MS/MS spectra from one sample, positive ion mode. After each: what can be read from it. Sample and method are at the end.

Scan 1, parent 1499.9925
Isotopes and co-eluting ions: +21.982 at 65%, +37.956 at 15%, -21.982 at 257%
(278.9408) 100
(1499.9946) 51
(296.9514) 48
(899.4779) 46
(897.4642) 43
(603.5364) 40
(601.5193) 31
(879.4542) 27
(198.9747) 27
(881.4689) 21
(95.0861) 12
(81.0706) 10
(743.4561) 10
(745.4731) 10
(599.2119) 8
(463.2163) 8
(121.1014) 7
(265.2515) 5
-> Small ions: 121.1014 C9H13+, 95.0861 C7H11+, 81.0706 C6H9+. Observed at 950 s. CE 25.

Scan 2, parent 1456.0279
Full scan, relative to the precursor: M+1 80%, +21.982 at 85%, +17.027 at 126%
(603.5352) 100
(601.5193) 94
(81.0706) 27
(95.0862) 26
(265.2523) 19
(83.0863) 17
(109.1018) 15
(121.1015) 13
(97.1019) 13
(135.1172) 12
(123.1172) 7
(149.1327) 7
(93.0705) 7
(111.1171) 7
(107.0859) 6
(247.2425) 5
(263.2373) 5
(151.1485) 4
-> Composition C81H149O17P2+; not identified further. Much of the strong signal is not assigned to this ion. Observed at 954 s. CE 25.

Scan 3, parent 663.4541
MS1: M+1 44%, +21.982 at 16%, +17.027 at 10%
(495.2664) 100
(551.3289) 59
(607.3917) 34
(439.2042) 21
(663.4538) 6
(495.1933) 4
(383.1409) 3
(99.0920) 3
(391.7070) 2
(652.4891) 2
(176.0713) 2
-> [M+H]+ of C42H63O4P, probably Tris(2,4-di-tert-butylphenyl)phosphate, CC(C)(C)c1ccc(OP(=O)(Oc2ccc(C(C)(C)C)cc2C(C)(C)C)Oc2ccc(C(C)(C)C)cc2C(C)(C)C)c(C(C)(C)C)c1. Observed at 951 s. CE 25.

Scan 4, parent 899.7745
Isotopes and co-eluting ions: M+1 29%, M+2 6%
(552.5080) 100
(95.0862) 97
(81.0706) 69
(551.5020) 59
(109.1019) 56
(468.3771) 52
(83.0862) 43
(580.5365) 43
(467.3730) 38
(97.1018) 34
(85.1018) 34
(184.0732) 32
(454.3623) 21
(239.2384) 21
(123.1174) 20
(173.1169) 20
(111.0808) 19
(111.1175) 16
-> Small ions: 123.1174 C9H15+, 111.1175 C8H15+, 111.0808 C7H11O+, 109.1019 C8H13+, 97.1018 C7H13+, 95.0862 C7H11+, 85.1018 C6H13+, 83.0862 C6H11+, 81.0706 C6H9+. Observed at 952 s. CE 25.

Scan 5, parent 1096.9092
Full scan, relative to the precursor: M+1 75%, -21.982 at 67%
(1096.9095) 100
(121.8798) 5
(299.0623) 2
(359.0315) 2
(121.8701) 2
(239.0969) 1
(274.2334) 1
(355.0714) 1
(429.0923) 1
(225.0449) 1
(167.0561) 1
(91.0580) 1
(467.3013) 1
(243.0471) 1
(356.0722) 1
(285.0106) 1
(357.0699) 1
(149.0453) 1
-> Reads as siloxane background ion. (p = 0.95). Observed at 956 s. CE 25.

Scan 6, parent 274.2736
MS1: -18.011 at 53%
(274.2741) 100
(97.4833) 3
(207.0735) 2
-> Composition C16H36NO2+; not identified further. A better scan would help confirm this. Observed at 958 s. CE 25.

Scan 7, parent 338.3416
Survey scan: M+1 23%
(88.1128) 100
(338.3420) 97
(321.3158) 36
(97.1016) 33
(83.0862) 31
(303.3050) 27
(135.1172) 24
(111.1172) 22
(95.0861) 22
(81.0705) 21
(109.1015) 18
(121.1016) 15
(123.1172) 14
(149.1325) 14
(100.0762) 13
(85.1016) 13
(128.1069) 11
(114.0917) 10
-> Ion C22H44NO+, likely [M+H]+ of C22H43NO; structure open. Likely class: Fatty Acyls. (p = 0.93). Observed at 962 s. CE 25.
Peaks:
- 338.3420 = C22H44NO+ (precursor)
- 321.3158 = C22H41O+ (loss of NH3)
- 303.3050 = C22H39+ (loss of H2O + NH3)
- 149.1325 = C11H17+ (loss of C11H27NO)
- 135.1172 = C10H15+
- 128.1069 = C7H14NO+
- 123.1172 = C9H15+
- 121.1016 = C9H13+
- 114.0917 = C6H12NO+
- 111.1172 = C8H15+
- 109.1015 = C8H13+
- 100.0762 = C5H10NO+
- 97.1016 = C7H13+
- 95.0861 = C7H11+
- 88.1128 = C5H14N+
- 85.1016 = C6H13+
- 83.0862 = C6H11+
- 81.0705 = C6H9+

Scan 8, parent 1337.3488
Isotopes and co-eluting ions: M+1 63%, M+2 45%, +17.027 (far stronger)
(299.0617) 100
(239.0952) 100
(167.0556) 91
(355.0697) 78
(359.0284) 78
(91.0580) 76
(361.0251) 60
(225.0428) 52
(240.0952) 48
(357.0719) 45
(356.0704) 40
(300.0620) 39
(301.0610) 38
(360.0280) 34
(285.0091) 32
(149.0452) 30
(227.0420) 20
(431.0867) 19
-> Reads as siloxane background ion. (p = 0.95). Observed at 960 s. CE 25.

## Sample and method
MS platform: Thermo Q Exactive Orbitrap
Method: positive ion mode
Run type: pooled QC
Sample metadata: material: Renal cancer cells (RCC4); sample source: Renal cancer cells (RCC4) Factor Value[Ion
Data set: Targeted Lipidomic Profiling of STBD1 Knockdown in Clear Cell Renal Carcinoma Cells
